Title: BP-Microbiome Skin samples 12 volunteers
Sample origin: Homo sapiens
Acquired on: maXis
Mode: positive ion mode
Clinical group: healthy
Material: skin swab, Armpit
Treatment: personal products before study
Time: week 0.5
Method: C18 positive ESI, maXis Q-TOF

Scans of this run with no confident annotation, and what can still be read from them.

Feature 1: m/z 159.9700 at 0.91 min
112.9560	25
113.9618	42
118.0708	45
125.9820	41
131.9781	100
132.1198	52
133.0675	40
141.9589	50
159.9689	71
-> Best ion formula, uncertain: C4H2NO4S+. A better scan would help confirm this.

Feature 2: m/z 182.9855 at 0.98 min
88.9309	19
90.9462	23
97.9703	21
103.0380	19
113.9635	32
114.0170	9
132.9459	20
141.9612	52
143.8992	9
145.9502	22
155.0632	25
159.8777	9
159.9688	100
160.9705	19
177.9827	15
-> Likely inorganic or metal-containing ion.

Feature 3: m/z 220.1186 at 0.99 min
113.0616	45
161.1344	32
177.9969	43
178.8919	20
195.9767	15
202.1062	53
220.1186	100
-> Tentatively pantothenic acid, CC(C)(CO)C(O)C(=O)NCCC(=O)O or a related isomer (C9H17NO5, [M+H]+).

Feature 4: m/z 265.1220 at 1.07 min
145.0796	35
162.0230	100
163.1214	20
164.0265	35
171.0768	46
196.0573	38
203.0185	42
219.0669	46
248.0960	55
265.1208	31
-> Best ion formula, uncertain: C10H21N2O4S+. A better scan would help confirm this.
Assigned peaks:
- 145.0796 = C6H13N2S+
- 162.0230 = C5H8NO3S+
- 163.1214 = C10H15N2+
- 171.0768 = C7H11N2O3+ (C3H10OS lost)
- 219.0669 = C9H15O4S+ (CH6N2 lost)
- 248.0960 = C10H18NO4S+ (NH3 lost)
- 265.1208 = C10H21N2O4S+ precursor

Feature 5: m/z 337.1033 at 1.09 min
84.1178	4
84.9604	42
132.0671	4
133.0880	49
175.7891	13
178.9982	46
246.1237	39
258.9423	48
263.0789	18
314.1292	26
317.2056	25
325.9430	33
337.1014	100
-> Best ion formula, uncertain: C18H18NaO5+. This ion alone may not settle the call. Some main peaks are unassigned, so the spectrum may be mixed.

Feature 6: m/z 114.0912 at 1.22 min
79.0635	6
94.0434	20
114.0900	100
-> Best ion formula, uncertain: C6H12NO+. A better scan would help confirm this.

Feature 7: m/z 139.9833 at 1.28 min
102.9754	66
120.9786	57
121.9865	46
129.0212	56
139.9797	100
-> Likely inorganic or metal-containing ion. A better scan would help confirm this.

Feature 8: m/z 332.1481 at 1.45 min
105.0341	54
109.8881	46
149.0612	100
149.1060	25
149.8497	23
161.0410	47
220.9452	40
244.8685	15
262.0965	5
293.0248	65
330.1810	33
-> Ion formula C18H22NO5+; adduct and structure open. A better scan would help confirm this. Some main peaks are unassigned, so the spectrum may be mixed.

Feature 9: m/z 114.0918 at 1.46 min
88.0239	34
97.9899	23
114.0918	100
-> Ion formula C6H12NO+; adduct and structure open. A better scan would help confirm this.

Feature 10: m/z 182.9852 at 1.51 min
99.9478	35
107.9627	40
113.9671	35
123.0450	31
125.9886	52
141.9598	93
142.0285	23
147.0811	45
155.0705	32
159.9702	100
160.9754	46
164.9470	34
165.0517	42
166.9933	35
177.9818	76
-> Likely inorganic or metal-containing ion. A better scan would help confirm this.

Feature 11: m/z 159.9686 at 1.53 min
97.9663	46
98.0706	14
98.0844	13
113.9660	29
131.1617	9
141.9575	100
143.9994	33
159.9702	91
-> Best ion formula, uncertain: C4H2NO4S+. A better scan would help confirm this.

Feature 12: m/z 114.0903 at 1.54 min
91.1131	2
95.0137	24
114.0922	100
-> Best ion formula, uncertain: C6H12NO+. A better scan would help confirm this.

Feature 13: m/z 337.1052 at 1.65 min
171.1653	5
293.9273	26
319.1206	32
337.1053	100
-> Best ion formula, uncertain: C18H18NaO5+. This ion alone may not settle the call.

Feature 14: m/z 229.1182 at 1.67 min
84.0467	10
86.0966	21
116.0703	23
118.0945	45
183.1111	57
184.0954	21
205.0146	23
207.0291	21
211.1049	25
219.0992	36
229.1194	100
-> Best ion formula, uncertain: C10H17N2O4+.

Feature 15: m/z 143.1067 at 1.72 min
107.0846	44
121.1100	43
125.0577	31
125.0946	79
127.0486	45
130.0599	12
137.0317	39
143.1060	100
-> Likely formula C8H14O2 ([M+H]+, ion C8H15O2+).

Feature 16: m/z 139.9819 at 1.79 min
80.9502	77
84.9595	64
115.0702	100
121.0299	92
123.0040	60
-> Likely inorganic or metal-containing ion. A better scan would help confirm this.

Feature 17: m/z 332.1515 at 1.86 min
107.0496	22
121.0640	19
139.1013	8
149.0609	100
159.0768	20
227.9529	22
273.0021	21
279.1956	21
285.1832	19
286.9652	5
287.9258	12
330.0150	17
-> Best ion formula, uncertain: C18H22NO5+.
Assigned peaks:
- 107.0496 = C7H7O+
- 121.0640 = C8H9O+
- 149.0609 = C9H9O2+

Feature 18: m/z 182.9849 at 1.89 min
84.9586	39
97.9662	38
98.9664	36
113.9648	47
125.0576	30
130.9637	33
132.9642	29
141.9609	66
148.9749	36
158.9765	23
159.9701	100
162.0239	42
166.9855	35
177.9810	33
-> Likely inorganic or metal-containing ion. A better scan would help confirm this.

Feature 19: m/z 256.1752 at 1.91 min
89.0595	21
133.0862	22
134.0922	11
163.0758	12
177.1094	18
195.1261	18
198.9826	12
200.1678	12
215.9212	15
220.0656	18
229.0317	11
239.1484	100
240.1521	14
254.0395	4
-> [M+NH4]+ of C10H22O6, probably pentaethylene glycol, OCCOCCOCCOCCOCCO. A better scan would help confirm this.
Assigned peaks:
- 89.0595 = C4H9O2+
- 133.0862 = C6H13O3+
- 239.1484 = C10H23O6+ (NH3 lost)
Possible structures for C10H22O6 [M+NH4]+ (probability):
- pentaethylene glycol, OCCOCCOCCOCCOCCO 82%
- none of these 18%
